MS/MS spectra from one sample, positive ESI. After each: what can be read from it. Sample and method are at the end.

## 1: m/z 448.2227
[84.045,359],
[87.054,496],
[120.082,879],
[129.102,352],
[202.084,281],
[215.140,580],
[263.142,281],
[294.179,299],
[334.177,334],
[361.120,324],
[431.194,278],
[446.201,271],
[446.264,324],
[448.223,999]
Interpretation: Fragments with one fitting formula: 120.082 C8H10N+, 84.045 C4H6NO+. Often a marker: 120.082 (phenylalanine immonium), 84.045 (glutamate or glutamine fragment); isomers are possible. RT = 2.9 min

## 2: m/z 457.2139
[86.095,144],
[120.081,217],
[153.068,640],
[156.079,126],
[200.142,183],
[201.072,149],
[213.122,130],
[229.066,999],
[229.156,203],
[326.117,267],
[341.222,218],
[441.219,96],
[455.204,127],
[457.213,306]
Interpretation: Fragments with one fitting formula: 120.081 C8H10N+. Often a marker: 120.081 (phenylalanine immonium); isomers are possible. RT = 3.0 min

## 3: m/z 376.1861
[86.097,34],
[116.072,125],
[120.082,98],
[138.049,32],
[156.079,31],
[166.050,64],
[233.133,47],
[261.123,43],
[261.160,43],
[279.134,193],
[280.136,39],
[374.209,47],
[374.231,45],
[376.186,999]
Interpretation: Fragments with one fitting formula: 120.082 C8H10N+, 116.072 C5H10NO2+, 86.097 C5H12N+. Often a marker: 120.082 (phenylalanine immonium), 86.097 (leucine or isoleucine immonium); isomers are possible. RT = 3.0 min

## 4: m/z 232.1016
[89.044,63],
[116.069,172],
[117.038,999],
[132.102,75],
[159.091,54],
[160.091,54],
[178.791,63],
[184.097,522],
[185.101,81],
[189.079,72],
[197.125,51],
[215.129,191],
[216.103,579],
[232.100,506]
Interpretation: Tentatively 1-(4-methylsulfanylbutanoyl)pyrrolidine-2-carboxylic acid, CSCCCC(=O)N1CCCC1C(=O)O (C10H17NO3S, [M+H]+). This scan alone may not settle the call. RT = 3.0 min.
Candidates for C10H17NO3S [M+H]+, with the chance of each: 1-(4-methylsulfanylbutanoyl)pyrrolidine-2-carboxylic acid, CSCCCC(=O)N1CCCC1C(=O)O (54%) | something else (46%)

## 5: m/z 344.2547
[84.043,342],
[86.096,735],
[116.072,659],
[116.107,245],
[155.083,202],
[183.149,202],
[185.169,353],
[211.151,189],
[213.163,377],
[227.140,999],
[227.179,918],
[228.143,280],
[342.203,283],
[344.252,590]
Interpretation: Fragments with one fitting formula: 116.072 C5H10NO2+. RT = 3.0 min

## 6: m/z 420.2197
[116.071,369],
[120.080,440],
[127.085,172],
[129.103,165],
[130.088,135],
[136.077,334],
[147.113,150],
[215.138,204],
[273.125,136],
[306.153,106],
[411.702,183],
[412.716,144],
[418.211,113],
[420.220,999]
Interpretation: Fragments with one fitting formula: 136.077 C8H10NO+, 116.071 C5H10NO2+. Often a marker: 136.077 (tyrosine immonium); isomers are possible. RT = 3.0 min

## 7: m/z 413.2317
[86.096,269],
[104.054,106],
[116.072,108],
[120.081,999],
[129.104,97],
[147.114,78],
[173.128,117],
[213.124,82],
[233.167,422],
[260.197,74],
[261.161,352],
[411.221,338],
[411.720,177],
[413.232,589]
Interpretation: Neutral losses: C6H12O6 to 233.167. Fragments with one fitting formula: 129.104 C6H13N2O+, 120.081 C8H10N+, 116.072 C5H10NO2+. Often a marker: 120.081 (phenylalanine immonium); isomers are possible. RT = 3.1 min

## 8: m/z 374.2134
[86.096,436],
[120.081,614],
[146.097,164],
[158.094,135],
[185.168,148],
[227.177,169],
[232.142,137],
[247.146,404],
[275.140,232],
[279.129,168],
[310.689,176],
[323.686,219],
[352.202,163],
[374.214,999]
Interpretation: Fragments with one fitting formula: 146.097 C10H12N+, 120.081 C8H10N+. Often a marker: 120.081 (phenylalanine immonium); isomers are possible. RT = 3.1 min

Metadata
Sample origin: Mus musculus
MS platform: maXis
Preparation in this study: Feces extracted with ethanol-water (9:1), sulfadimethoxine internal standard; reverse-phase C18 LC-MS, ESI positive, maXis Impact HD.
Time: 11 months
Extract: ethanol-water (9:1)
Material: feces
Strain: C57Bl/6
Method: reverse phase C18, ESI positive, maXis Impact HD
Genotype: Rag1 knockout
Treatment: high-fat diet
Antibiotics: none
Health: NASH, obese, no b or t cells
Dataset: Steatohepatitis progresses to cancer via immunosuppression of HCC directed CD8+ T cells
